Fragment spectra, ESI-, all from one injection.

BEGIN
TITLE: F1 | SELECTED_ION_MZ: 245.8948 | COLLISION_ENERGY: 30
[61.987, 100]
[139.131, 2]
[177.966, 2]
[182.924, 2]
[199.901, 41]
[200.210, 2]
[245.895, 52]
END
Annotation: Likely inorganic or metal-containing ion. RT 610 s.

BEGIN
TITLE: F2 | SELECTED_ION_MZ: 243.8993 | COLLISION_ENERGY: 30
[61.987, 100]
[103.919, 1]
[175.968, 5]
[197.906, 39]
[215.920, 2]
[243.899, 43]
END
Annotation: Likely inorganic or metal-containing ion. This scan alone may not settle the call. RT 612 s.

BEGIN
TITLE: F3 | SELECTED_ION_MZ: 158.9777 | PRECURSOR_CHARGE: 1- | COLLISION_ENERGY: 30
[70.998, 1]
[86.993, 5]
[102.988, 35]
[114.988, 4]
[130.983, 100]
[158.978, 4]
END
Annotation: Probably not a sample metabolite as such: magnesium adduct ion, MgC3H3O6-. RT 615 s.

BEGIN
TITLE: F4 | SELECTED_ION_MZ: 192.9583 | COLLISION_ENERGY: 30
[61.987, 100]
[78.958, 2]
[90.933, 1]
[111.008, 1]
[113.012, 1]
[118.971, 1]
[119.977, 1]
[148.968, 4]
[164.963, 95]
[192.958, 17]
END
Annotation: Likely inorganic or metal-containing ion. This scan alone may not settle the call. RT 610 s.

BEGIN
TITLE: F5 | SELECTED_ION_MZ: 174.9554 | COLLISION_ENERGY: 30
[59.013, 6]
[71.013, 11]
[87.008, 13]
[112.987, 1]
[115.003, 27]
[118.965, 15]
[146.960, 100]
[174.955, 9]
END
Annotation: Likely inorganic or metal-containing ion. RT 610 s.

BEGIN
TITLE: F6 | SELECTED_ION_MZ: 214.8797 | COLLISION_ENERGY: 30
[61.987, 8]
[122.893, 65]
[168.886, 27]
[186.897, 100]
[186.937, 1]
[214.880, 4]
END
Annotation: Likely inorganic or metal-containing ion. RT 613 s.

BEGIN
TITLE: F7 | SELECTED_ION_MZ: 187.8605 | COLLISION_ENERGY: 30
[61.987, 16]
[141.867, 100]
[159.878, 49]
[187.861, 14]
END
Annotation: Likely inorganic or metal-containing ion. RT 612 s.

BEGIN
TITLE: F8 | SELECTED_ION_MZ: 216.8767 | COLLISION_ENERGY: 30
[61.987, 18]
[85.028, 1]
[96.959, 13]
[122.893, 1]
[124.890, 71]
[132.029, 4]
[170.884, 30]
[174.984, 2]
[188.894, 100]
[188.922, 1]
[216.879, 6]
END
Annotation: Likely inorganic or metal-containing ion. RT 613 s.

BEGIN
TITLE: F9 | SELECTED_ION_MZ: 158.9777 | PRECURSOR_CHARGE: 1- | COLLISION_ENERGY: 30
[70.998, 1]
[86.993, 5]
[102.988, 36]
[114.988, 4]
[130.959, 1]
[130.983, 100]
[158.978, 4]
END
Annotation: Probably not a sample metabolite as such: magnesium adduct ion, MgC3H3O6-. RT 612 s.

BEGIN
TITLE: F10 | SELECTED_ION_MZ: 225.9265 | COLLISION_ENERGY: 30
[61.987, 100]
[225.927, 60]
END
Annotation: Likely inorganic or metal-containing ion. This scan alone may not settle the call. RT 615 s.

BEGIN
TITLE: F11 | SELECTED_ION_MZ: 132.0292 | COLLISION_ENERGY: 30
[71.013, 14] "C3H3O2- loss of CH3NO2"
[87.878, 11]
[88.039, 100] "C3H6NO2- loss of CO2"
[98.131, 10]
[115.002, 15] "C4H3O4- loss of NH3"
[132.029, 22] "C4H6NO4- (precursor)"
END
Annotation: Tentatively Aspartic acid, NC(CC(=O)O)C(=O)O (C4H7NO4, [M-H]-). Likely class: Carboxylic acids and derivatives. RT 615 s.
Ranked candidates for C4H7NO4 [M-H]-: Aspartic acid, NC(CC(=O)O)C(=O)O, p=0.54; not listed, p=0.46

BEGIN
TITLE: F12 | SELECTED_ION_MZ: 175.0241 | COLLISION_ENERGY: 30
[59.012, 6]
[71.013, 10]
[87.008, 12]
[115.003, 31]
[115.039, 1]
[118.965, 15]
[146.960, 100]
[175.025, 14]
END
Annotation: Ion formula C6H7O6-; adduct and structure open. Much of the strong signal is not assigned to this ion. The spectrum may be mixed. RT 612 s.

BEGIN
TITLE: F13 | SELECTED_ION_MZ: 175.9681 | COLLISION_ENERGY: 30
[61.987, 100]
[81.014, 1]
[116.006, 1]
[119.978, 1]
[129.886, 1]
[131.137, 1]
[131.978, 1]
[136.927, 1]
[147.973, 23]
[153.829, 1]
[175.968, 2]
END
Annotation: Likely inorganic or metal-containing ion. RT 611 s.

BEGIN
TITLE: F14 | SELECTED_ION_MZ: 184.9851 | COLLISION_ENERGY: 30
[61.987, 9]
[62.030, 1]
[78.958, 59] "O3P-"
[85.028, 2]
[96.968, 100] "H2O4P- loss of C3H4O3"
[104.982, 1]
[166.974, 2]
[184.985, 14] "C3H6O7P- (precursor)"
END
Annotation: Tentatively 3-phosphoglyceric acid, O=C(O)C(O)COP(=O)(O)O (C3H7O7P, [M-H]-). RT 612 s.
Ranked candidates for C3H7O7P [M-H]-: 3-phosphoglyceric acid, O=C(O)C(O)COP(=O)(O)O, p=0.51; 2-phosphoglyceric acid, O=C(O)C(CO)OP(=O)(O)O, p=0.18; phosphono 2,3-dihydroxypropanoate, O=C(OP(=O)(O)O)C(O)CO, p=0.09; not listed, p=0.22

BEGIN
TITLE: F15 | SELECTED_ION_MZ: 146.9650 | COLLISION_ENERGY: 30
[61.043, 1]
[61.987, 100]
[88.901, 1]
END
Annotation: Likely inorganic or metal-containing ion. This scan alone may not settle the call. RT 610 s.

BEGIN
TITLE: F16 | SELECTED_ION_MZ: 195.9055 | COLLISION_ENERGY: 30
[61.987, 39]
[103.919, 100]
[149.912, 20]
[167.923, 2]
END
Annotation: Likely inorganic or metal-containing ion. RT 614 s.

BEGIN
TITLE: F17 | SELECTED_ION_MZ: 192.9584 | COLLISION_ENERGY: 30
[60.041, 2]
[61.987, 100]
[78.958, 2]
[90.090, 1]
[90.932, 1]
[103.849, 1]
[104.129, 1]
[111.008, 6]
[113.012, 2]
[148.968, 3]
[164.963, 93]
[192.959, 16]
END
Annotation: Likely inorganic or metal-containing ion. This scan alone may not settle the call. RT 614 s.

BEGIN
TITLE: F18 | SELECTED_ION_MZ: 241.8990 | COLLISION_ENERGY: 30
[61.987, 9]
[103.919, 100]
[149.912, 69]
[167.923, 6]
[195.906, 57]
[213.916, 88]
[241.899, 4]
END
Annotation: Likely inorganic or metal-containing ion. RT 612 s.

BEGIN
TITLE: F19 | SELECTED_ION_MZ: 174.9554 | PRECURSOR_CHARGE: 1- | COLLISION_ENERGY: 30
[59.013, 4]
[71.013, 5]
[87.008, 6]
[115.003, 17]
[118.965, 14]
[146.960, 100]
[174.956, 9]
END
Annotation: Likely inorganic or metal-containing ion. RT 614 s.

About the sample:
Organism: Arabidopsis thaliana
Acquired on: Thermo Q Exactive HF hybrid Orbitrap
Method: HILIC amide, negative mode
Material: plant tissue
Study: Arabidopsis Nit1 knockout metabolomics
Repository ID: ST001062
